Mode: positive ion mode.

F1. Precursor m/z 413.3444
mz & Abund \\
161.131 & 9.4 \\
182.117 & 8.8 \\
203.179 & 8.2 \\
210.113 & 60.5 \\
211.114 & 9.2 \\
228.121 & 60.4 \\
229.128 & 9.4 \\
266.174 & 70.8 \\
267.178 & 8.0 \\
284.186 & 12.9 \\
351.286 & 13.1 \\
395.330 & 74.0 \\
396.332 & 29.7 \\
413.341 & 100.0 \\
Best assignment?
Ion formula probably C28H45O2+. This scan alone may not settle the call. Some main peaks are unassigned, so the spectrum may be mixed. Eluted at 10.0 min.

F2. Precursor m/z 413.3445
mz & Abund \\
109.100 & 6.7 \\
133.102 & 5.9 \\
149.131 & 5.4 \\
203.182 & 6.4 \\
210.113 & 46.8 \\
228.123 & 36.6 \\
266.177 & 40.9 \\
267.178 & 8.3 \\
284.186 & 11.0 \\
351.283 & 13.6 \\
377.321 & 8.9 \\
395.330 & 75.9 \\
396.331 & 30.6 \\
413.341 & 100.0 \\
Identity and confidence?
Ion formula probably C28H45O2+. This scan alone may not settle the call. Some main peaks are unassigned, so the spectrum may be mixed. Eluted at 10.0 min.

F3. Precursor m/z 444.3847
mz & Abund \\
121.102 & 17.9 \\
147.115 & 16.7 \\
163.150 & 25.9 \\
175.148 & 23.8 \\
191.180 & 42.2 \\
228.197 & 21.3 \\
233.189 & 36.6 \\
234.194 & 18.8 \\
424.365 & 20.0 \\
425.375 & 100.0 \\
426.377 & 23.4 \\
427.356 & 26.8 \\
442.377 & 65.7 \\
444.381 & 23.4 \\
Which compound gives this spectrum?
The ion is C29H50NO2+. Another ion of the same compound would help confirm this. (p = 0.95). Eluted at 10.2 min.
Peak assignments: m/z 175.148 C13H19+ | m/z 191.180 C14H23+ | m/z 228.197 C13H26NO2+ | m/z 233.189 C16H25O+ | m/z 427.356 C29H47O2+ loss of NH3

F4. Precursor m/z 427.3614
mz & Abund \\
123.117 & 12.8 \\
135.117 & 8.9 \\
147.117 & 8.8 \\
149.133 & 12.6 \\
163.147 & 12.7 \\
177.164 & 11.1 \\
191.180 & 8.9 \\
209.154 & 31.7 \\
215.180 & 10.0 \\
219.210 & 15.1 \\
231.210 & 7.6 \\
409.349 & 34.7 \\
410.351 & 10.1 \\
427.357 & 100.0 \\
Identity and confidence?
Ion C29H47O2+, likely [M+H]+ of C29H46O2; structure open. (p = 0.89). Eluted at 10.2 min.
Peak assignments: m/z 135.117 C10H15+ | m/z 163.147 C12H19+ | m/z 177.164 C13H21+ | m/z 191.180 C14H23+ | m/z 209.154 C13H21O2+ | m/z 215.180 C16H23+ | m/z 219.210 C16H27+ | m/z 231.210 C17H27+ | m/z 409.349 C29H45O+ loss of H2O | m/z 427.357 C29H47O2+ precursor

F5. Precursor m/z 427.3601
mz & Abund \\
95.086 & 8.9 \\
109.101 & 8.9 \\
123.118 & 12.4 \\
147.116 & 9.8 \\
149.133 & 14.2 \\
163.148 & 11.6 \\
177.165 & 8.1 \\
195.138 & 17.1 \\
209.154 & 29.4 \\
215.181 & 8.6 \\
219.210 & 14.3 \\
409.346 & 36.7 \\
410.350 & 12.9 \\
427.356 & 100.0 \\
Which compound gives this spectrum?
Ion C29H47O2+, likely [M+H]+ of C29H46O2; structure open. (p = 0.89). Eluted at 10.1 min.
Peak assignments: m/z 95.086 C7H11+ | m/z 109.101 C8H13+ | m/z 163.148 C12H19+ | m/z 177.165 C13H21+ | m/z 195.138 C12H19O2+ | m/z 209.154 C13H21O2+ | m/z 215.181 C16H23+ | m/z 219.210 C16H27+ | m/z 409.346 C29H45O+ loss of H2O | m/z 427.356 C29H47O2+ precursor

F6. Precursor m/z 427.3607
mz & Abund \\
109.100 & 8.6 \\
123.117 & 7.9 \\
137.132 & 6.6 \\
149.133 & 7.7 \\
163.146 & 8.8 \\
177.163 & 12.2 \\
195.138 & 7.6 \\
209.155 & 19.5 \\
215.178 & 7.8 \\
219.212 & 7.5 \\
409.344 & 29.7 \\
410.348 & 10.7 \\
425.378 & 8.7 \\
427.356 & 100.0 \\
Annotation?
Ion C29H47O2+, likely [M+H]+ of C29H46O2; structure open. (p = 0.88). Eluted at 10.1 min.
Peak assignments: m/z 109.100 C8H13+ | m/z 137.132 C10H17+ | m/z 163.146 C12H19+ | m/z 177.163 C13H21+ | m/z 195.138 C12H19O2+ | m/z 209.155 C13H21O2+ | m/z 215.178 C16H23+ | m/z 219.212 C16H27+ | m/z 409.344 C29H45O+ loss of H2O | m/z 427.356 C29H47O2+ precursor

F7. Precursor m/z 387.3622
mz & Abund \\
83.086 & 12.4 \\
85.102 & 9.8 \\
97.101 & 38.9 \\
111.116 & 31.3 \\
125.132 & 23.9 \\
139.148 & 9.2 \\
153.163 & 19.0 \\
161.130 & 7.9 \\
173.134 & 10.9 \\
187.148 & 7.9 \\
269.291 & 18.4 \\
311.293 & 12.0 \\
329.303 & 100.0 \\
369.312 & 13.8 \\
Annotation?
Ion formula probably C22H47N2O3+. Another ion of the same compound would help confirm this. (p = 0.67). Eluted at 9.9 min.
Peak assignments: m/z 83.086 C6H11+ | m/z 85.102 C6H13+ | m/z 97.101 C7H13+ | m/z 111.116 C8H15+ | m/z 125.132 C9H17+ | m/z 139.148 C10H19+ | m/z 153.163 C11H21+ | m/z 161.130 C7H17N2O2+ | m/z 173.134 C13H17+ | m/z 187.148 C14H19+ | m/z 311.293 C20H39O2+ loss of C2H8N2O | m/z 329.303 C20H41O3+ loss of C2H6N2

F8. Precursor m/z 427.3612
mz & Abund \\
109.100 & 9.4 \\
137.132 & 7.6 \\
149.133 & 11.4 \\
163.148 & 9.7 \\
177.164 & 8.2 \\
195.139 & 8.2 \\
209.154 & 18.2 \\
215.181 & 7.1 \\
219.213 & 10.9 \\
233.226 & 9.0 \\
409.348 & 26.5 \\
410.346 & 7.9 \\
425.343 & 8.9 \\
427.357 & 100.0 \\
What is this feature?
Ion C29H47O2+, likely [M+H]+ of C29H46O2; structure open. (p = 0.88). Eluted at 10.1 min.
Peak assignments: m/z 109.100 C8H13+ | m/z 137.132 C10H17+ | m/z 163.148 C12H19+ | m/z 177.164 C13H21+ | m/z 195.139 C12H19O2+ | m/z 209.154 C13H21O2+ | m/z 215.181 C16H23+ | m/z 219.213 C16H27+ | m/z 233.226 C17H29+ | m/z 409.348 C29H45O+ loss of H2O | m/z 427.357 C29H47O2+ precursor

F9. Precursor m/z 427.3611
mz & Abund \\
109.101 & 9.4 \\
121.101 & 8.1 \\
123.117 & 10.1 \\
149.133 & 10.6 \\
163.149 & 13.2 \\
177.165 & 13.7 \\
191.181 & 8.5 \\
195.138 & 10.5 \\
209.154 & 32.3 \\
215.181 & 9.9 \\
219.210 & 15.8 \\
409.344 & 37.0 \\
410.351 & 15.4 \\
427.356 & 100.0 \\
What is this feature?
Ion C29H47O2+, likely [M+H]+ of C29H46O2; structure open. (p = 0.89). Eluted at 10.2 min.
Peak assignments: m/z 109.101 C8H13+ | m/z 163.149 C12H19+ | m/z 177.165 C13H21+ | m/z 191.181 C14H23+ | m/z 195.138 C12H19O2+ | m/z 209.154 C13H21O2+ | m/z 215.181 C16H23+ | m/z 219.210 C16H27+ | m/z 409.344 C29H45O+ loss of H2O | m/z 427.356 C29H47O2+ precursor

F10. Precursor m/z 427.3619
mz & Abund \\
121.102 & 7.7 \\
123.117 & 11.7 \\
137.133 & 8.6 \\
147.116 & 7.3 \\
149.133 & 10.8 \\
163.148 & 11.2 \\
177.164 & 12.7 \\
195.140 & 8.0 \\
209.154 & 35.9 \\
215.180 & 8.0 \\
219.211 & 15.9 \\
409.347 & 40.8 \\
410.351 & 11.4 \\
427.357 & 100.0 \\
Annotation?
Ion C29H47O2+, likely [M+H]+ of C29H46O2; structure open. (p = 0.90). Eluted at 10.2 min.
Peak assignments: m/z 137.133 C10H17+ | m/z 163.148 C12H19+ | m/z 177.164 C13H21+ | m/z 195.140 C12H19O2+ | m/z 209.154 C13H21O2+ | m/z 215.180 C16H23+ | m/z 219.211 C16H27+ | m/z 409.347 C29H45O+ loss of H2O | m/z 427.357 C29H47O2+ precursor

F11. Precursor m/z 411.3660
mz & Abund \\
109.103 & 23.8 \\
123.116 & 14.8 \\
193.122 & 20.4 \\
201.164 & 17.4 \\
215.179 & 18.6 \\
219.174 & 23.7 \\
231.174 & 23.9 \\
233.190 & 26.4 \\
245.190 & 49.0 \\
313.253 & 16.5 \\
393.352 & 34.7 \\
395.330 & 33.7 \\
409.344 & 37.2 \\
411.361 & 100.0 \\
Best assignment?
The ion is C29H47O+. This scan alone may not settle the call. (p = 0.93). Eluted at 10.1 min.
Peak assignments: m/z 109.103 C8H13+ | m/z 201.164 C15H21+ | m/z 215.179 C16H23+ | m/z 219.174 C15H23O+ | m/z 231.174 C16H23O+ | m/z 233.190 C16H25O+ | m/z 245.190 C17H25O+ | m/z 313.253 C22H33O+ loss of C7H14 | m/z 393.352 C29H45+ loss of H2O | m/z 395.330 C28H43O+ loss of CH4 | m/z 411.361 C29H47O+ precursor

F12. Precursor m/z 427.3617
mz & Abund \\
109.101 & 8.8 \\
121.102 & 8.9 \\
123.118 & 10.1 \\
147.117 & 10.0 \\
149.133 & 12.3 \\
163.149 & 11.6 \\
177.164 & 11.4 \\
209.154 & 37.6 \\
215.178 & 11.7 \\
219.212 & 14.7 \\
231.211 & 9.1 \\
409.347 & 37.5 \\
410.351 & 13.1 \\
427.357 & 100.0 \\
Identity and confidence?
Ion C29H47O2+, likely [M+H]+ of C29H46O2; structure open. (p = 0.90). Eluted at 10.2 min.
Peak assignments: m/z 109.101 C8H13+ | m/z 163.149 C12H19+ | m/z 177.164 C13H21+ | m/z 209.154 C13H21O2+ | m/z 215.178 C16H23+ | m/z 219.212 C16H27+ | m/z 231.211 C17H27+ | m/z 409.347 C29H45O+ loss of H2O | m/z 427.357 C29H47O2+ precursor

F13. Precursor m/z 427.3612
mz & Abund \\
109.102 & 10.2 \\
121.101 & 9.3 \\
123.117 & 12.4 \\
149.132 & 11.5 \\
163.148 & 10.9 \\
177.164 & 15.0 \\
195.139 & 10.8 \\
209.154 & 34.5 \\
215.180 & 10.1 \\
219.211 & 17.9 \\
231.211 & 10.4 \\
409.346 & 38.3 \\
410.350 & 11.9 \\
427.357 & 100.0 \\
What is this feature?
Ion C29H47O2+, likely [M+H]+ of C29H46O2; structure open. (p = 0.90). Eluted at 10.2 min.
Peak assignments: m/z 109.102 C8H13+ | m/z 163.148 C12H19+ | m/z 177.164 C13H21+ | m/z 195.139 C12H19O2+ | m/z 209.154 C13H21O2+ | m/z 215.180 C16H23+ | m/z 219.211 C16H27+ | m/z 231.211 C17H27+ | m/z 409.346 C29H45O+ loss of H2O | m/z 427.357 C29H47O2+ precursor

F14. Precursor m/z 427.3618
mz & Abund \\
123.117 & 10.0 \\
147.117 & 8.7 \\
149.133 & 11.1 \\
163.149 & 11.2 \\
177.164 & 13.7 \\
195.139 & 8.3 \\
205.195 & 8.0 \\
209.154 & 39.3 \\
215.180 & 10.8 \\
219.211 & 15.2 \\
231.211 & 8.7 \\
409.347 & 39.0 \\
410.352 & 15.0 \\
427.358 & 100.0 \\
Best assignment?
Ion C29H47O2+, likely [M+H]+ of C29H46O2; structure open. (p = 0.90). Eluted at 10.2 min.
Peak assignments: m/z 163.149 C12H19+ | m/z 177.164 C13H21+ | m/z 195.139 C12H19O2+ | m/z 205.195 C15H25+ | m/z 209.154 C13H21O2+ | m/z 215.180 C16H23+ | m/z 219.211 C16H27+ | m/z 231.211 C17H27+ | m/z 409.347 C29H45O+ loss of H2O | m/z 427.358 C29H47O2+ precursor

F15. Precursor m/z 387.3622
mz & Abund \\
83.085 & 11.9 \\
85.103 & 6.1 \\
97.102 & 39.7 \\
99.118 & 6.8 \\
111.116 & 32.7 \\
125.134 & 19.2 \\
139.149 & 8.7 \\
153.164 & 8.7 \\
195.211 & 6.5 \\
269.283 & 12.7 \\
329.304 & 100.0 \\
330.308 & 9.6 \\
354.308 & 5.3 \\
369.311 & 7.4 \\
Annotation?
Ion formula probably C22H47N2O3+. Another ion of the same compound would help confirm this. (p = 0.55). Eluted at 9.9 min.
Peak assignments: m/z 83.085 C6H11+ | m/z 85.103 C6H13+ | m/z 97.102 C7H13+ | m/z 99.118 C7H15+ | m/z 111.116 C8H15+ | m/z 125.134 C9H17+ | m/z 139.149 C10H19+ | m/z 153.164 C11H21+ | m/z 195.211 C14H27+ | m/z 269.283 C18H37O+ | m/z 329.304 C20H41O3+ loss of C2H6N2

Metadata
Organism or sample type: Euphorbia hyssopifolia
Instrument: Maxis II q-TOF
Preparation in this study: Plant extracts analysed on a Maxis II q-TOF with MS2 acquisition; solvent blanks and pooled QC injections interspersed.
Run details: material: stem
Study: Various plant parts
MassIVE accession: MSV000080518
